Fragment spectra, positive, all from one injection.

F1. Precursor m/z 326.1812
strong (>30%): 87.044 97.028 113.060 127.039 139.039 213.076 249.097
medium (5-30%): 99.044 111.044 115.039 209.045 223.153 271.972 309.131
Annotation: Low-mass fragments fit 115.039 C5H7O3+, 113.060 C6H9O2+, 111.044 C6H7O2+, 99.044 C5H7O2+, 97.028 C5H5O2+, 87.044 C4H7O2+. Elutes at 104 s.

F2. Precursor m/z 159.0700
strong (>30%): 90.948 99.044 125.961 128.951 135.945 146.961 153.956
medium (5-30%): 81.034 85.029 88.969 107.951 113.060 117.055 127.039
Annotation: Likely inorganic or metal-containing ion. A better scan would help confirm this. (p = 0.78). Elutes at 109 s.

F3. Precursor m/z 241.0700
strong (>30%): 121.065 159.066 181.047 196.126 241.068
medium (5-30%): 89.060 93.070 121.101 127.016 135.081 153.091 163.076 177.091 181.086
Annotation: Low-mass fragments fit 159.066 C7H11O4+, 135.081 C9H11O+, 121.065 C8H9O+, 93.070 C7H9+, 89.060 C4H9O2+. Elutes at 109 s.

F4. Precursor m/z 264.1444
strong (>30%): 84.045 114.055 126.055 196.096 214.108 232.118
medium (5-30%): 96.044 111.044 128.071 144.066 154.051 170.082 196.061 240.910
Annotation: C11H22NO6+; most likely C11H21NO6 as [M+H]+. No structure assigned. (p = 0.83). Elutes at 114 s.
Peaks: 232.118 C10H18NO5+ (loss of CH4O); 214.108 C10H16NO4+ (loss of CH6O2); 170.082 C8H12NO3+ (loss of C3H10O3); 144.066 C6H10NO3+ (loss of C5H12O3); 128.071 C6H10NO2+ (loss of C5H12O4); 126.055 C6H8NO2+ (loss of C5H14O4); 114.055 C5H8NO2+ (loss of C6H14O4); 111.044 C6H7O2+ (loss of C5H15NO4); 96.044 C5H6NO+ (loss of C6H16O5); 84.045 C4H6NO+ (loss of C7H16O5)

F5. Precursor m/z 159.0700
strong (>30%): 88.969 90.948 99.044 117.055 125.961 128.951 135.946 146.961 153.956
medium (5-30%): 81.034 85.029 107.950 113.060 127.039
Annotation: Likely inorganic or metal-containing ion. A better scan would help confirm this. (p = 0.78). Elutes at 114 s.

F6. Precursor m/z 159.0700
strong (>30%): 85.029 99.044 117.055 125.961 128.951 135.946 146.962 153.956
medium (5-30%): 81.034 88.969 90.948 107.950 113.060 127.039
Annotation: Likely inorganic or metal-containing ion. A better scan would help confirm this. (p = 0.78). Elutes at 120 s.

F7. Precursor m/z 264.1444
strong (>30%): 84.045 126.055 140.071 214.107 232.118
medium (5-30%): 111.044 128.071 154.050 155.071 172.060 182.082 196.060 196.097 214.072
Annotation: C11H22NO6+; most likely C11H21NO6 as [M+H]+. No structure assigned. (p = 0.84). Elutes at 120 s.
Peaks: 232.118 C10H18NO5+ (loss of CH4O); 214.107 C10H16NO4+ (loss of CH6O2); 196.097 C10H14NO3+ (loss of CH8O3); 182.082 C9H12NO3+ (loss of C2H10O3); 155.071 C8H11O3+ (loss of C3H11NO3); 140.071 C7H10NO2+ (loss of C4H12O4); 128.071 C6H10NO2+ (loss of C5H12O4); 126.055 C6H8NO2+ (loss of C5H14O4); 111.044 C6H7O2+ (loss of C5H15NO4); 84.045 C4H6NO+ (loss of C7H16O5)

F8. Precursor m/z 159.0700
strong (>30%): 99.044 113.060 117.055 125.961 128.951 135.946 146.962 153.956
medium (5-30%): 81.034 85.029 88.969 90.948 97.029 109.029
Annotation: Likely inorganic or metal-containing ion. A better scan would help confirm this. (p = 0.78). Elutes at 125 s.

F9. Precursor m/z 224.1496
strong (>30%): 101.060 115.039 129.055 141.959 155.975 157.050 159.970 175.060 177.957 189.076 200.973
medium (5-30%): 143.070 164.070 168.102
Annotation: Likely inorganic or metal-containing ion. A better scan would help confirm this. (p = 0.78). Elutes at 127 s.

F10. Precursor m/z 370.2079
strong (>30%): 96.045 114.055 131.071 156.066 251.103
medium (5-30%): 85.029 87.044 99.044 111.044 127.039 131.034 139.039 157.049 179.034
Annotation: Ion formula probably C15H32NO9+. Another ion of the same compound would help confirm this. (p = 0.73). Elutes at 129 s.
Peaks: 179.034 C9H7O4+ (loss of C6H25NO5); 157.049 C7H9O4+; 156.066 C7H10NO3+; 139.039 C7H7O3+; 131.071 C6H11O3+; 131.034 C5H7O4+; 127.039 C6H7O3+; 114.055 C5H8NO2+; 111.044 C6H7O2+; 99.044 C5H7O2+; 96.045 C5H6NO+; 87.044 C4H7O2+; 85.029 C4H5O2+

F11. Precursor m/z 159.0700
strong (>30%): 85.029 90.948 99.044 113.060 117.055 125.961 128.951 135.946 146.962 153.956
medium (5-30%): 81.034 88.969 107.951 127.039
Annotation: Likely inorganic or metal-containing ion. A better scan would help confirm this. (p = 0.78). Elutes at 131 s.

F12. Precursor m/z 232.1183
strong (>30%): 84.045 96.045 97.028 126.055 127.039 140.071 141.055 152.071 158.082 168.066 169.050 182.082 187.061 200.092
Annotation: Ion formula probably C10H18NO5+. (p = 0.82). Elutes at 134 s.
Peaks: 200.092 C9H14NO4+ (loss of CH4O); 187.061 C8H11O5+ (loss of C2H7N); 182.082 C9H12NO3+ (loss of CH6O2); 169.050 C8H9O4+ (loss of C2H9NO); 168.066 C8H10NO3+ (loss of C2H8O2); 158.082 C7H12NO3+ (loss of C3H6O2); 152.071 C8H10NO2+ (loss of C2H8O3); 141.055 C7H9O3+ (loss of C3H9NO2); 140.071 C7H10NO2+ (loss of C3H8O3); 127.039 C6H7O3+ (loss of C4H11NO2); 126.055 C6H8NO2+ (loss of C4H10O3); 97.028 C5H5O2+ (loss of C5H13NO3); 96.045 C5H6NO+ (loss of C5H12O4); 84.045 C4H6NO+ (loss of C6H12O4)

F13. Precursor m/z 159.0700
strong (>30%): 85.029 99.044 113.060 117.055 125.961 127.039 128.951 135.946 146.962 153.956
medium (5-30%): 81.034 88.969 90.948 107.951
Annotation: Likely inorganic or metal-containing ion. A better scan would help confirm this. (p = 0.78). Elutes at 136 s.

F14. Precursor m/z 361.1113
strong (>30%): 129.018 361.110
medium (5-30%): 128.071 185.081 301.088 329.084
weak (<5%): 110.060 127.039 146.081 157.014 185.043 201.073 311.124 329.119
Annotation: Ion formula probably C13H22NaO10+. Another ion of the same compound would help confirm this. (p = 0.75). Elutes at 137 s.
Peaks: 361.110 C13H22NaO10+ precursor; 329.084 C12H18NaO9+ (loss of CH4O); 201.073 C7H14NaO5+ (loss of C6H8O5); 185.081 C9H13O4+ (loss of C4H9NaO6); 185.043 C6H10NaO5+ (loss of C7H12O5); 157.014 C6H5O5+; 129.018 C5H5O4+; 127.039 C6H7O3+

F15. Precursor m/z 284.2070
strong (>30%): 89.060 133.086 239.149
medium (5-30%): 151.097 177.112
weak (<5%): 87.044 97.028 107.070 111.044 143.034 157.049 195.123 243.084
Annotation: Tentatively 3,6,9,12,15-Pentaoxaheptadecan-1-ol, CCOCCOCCOCCOCCOCCO (C12H26O6, [M+NH4]+). Likely class: Organooxygen compounds. (p = 0.55). Elutes at 137 s.
Peaks: 239.149 C10H23O6+ (loss of C2H7N); 195.123 C8H19O5+ (loss of C4H11NO); 151.097 C6H15O4+ (loss of C6H15NO2); 133.086 C6H13O3+ (loss of C6H17NO3); 89.060 C4H9O2+ (loss of C8H21NO4)
Chance of each structure for C12H26O6 [M+NH4]+: 3,6,9,12,15-Pentaoxaheptadecan-1-ol, CCOCCOCCOCCOCCOCCO 0.55; something else 0.45

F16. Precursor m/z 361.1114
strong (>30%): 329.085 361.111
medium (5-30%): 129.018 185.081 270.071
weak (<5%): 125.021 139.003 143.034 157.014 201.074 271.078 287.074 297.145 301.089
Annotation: C13H22NaO10+; most likely C13H22O10 as [M+Na]+. No structure assigned. Another ion of the same compound would help confirm this. (p = 0.90). Elutes at 142 s.
Peaks: 361.111 C13H22NaO10+ precursor; 329.085 C12H18NaO9+ (loss of CH4O); 301.089 C11H18NaO8+ (loss of C2H4O2); 201.074 C7H14NaO5+ (loss of C6H8O5); 185.081 C9H13O4+ (loss of C4H9NaO6); 129.018 C5H5O4+

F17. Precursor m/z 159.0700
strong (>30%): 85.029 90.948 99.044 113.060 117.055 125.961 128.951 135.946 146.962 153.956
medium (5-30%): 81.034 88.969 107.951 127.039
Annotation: Likely inorganic or metal-containing ion. A better scan would help confirm this. (p = 0.78). Elutes at 142 s.

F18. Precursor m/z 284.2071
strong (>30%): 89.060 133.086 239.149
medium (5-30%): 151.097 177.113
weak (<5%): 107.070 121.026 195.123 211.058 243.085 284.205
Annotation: Tentatively 3,6,9,12,15-Pentaoxaheptadecan-1-ol, CCOCCOCCOCCOCCOCCO (C12H26O6, [M+NH4]+). (p = 0.55). Elutes at 143 s.
Peaks: 284.205 C12H30NO6+ precursor; 239.149 C10H23O6+ (loss of C2H7N); 195.123 C8H19O5+ (loss of C4H11NO); 151.097 C6H15O4+ (loss of C6H15NO2); 133.086 C6H13O3+ (loss of C6H17NO3); 89.060 C4H9O2+ (loss of C8H21NO4)
Chance of each structure for C12H26O6 [M+NH4]+: 3,6,9,12,15-Pentaoxaheptadecan-1-ol, CCOCCOCCOCCOCCOCCO 0.55; something else 0.45

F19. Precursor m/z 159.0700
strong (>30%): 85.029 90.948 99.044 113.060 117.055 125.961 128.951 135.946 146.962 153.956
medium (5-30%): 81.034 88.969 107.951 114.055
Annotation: Likely inorganic or metal-containing ion. A better scan would help confirm this. (p = 0.78). Elutes at 148 s.

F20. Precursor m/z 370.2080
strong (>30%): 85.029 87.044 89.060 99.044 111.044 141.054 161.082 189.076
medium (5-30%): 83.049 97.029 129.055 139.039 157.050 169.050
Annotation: C15H32NO9+; most likely C15H28O9 as [M+NH4]+. No structure assigned. (p = 0.80). Elutes at 151 s.
Peaks: 189.076 C8H13O5+ (loss of C7H19NO4); 169.050 C8H9O4+; 161.082 C7H13O4+; 157.050 C7H9O4+; 141.054 C7H9O3+; 139.039 C7H7O3+; 129.055 C6H9O3+; 111.044 C6H7O2+; 99.044 C5H7O2+; 97.029 C5H5O2+; 89.060 C4H9O2+; 87.044 C4H7O2+; 85.029 C4H5O2+; 83.049 C5H7O+

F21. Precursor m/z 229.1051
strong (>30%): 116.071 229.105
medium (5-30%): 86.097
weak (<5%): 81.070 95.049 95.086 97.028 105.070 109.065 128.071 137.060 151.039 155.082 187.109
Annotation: Low-mass fragments fit 155.082 C7H11N2O2+, 105.070 C8H9+, 95.049 C6H7O+, 86.097 C5H12N+. Elutes at 152 s.

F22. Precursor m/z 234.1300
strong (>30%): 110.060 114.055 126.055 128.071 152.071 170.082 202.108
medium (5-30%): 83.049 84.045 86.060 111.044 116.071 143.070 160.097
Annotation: No annotation. Elutes at 153 s.

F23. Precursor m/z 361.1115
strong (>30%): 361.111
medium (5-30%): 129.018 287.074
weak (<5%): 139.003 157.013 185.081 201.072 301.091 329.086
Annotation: Ion formula probably C13H22NaO10+. A better scan would help confirm this. (p = 0.61). Elutes at 154 s.
Peaks: 361.111 C13H22NaO10+ precursor; 329.086 C12H18NaO9+ (loss of CH4O); 301.091 C13H17O8+ (loss of H5NaO2); 287.074 C10H16NaO8+ (loss of C3H6O2); 185.081 C9H13O4+ (loss of C4H9NaO6); 157.013 C6H5O5+; 129.018 C5H5O4+

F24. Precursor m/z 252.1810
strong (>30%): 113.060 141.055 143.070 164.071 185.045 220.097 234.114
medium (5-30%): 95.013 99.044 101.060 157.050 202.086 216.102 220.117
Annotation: Unknown. Elutes at 157 s.

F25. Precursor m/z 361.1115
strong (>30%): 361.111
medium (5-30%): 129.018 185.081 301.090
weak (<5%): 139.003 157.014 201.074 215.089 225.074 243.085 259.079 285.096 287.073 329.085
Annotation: C13H22NaO10+; most likely C13H22O10 as [M+Na]+. No structure assigned. A better scan would help confirm this. (p = 0.85). Elutes at 160 s.
Peaks: 361.111 C13H22NaO10+ precursor; 329.085 C12H18NaO9+ (loss of CH4O); 301.090 C11H18NaO8+ (loss of C2H4O2); 259.079 C9H16NaO7+ (loss of C4H6O3); 243.085 C9H16NaO6+ (loss of C4H6O4); 225.074 C9H14NaO5+ (loss of C4H8O5); 215.089 C8H16NaO5+ (loss of C5H6O5); 201.074 C7H14NaO5+ (loss of C6H8O5); 185.081 C9H13O4+ (loss of C4H9NaO6); 157.014 C6H5O5+; 129.018 C5H5O4+

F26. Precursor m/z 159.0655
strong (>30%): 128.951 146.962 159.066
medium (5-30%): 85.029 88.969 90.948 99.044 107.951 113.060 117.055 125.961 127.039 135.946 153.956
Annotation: C7H11O4+; most likely C7H10O4 as [M+H]+. No structure assigned. Elutes at 160 s.

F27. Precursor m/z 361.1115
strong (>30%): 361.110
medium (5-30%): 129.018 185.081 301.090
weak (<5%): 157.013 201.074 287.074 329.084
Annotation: Ion formula probably C13H22NaO10+. A better scan would help confirm this. (p = 0.67). Elutes at 165 s.
Peaks: 361.110 C13H22NaO10+ precursor; 329.084 C12H18NaO9+ (loss of CH4O); 301.090 C11H18NaO8+ (loss of C2H4O2); 287.074 C10H16NaO8+ (loss of C3H6O2); 201.074 C7H14NaO5+ (loss of C6H8O5); 185.081 C9H13O4+ (loss of C4H9NaO6); 157.013 C6H5O5+; 129.018 C5H5O4+

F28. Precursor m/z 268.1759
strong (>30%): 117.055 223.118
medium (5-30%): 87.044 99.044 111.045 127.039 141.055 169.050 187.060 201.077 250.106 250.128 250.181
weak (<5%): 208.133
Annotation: C11H26NO6+; most likely C11H22O6 as [M+NH4]+. No structure assigned. (p = 0.89). Elutes at 165 s.
Peaks: 223.118 C9H19O6+ (loss of C2H7N); 141.055 C7H9O3+ (loss of C4H17NO3); 127.039 C6H7O3+ (loss of C5H19NO3); 117.055 C5H9O3+ (loss of C6H17NO3); 111.045 C6H7O2+ (loss of C5H19NO4); 99.044 C5H7O2+ (loss of C6H19NO4); 87.044 C4H7O2+ (loss of C7H19NO4)

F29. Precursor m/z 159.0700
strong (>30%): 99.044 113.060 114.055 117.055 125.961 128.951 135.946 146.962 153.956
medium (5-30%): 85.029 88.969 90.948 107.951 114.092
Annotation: Likely inorganic or metal-containing ion. A better scan would help confirm this. (p = 0.78). Elutes at 166 s.

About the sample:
Source given for the study: environmental samples
Instrument: Q Exactive
Extract: solid-phase extraction (PPL)
Material: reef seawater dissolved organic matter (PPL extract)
Setting: coral reef, Moorea
Dataset: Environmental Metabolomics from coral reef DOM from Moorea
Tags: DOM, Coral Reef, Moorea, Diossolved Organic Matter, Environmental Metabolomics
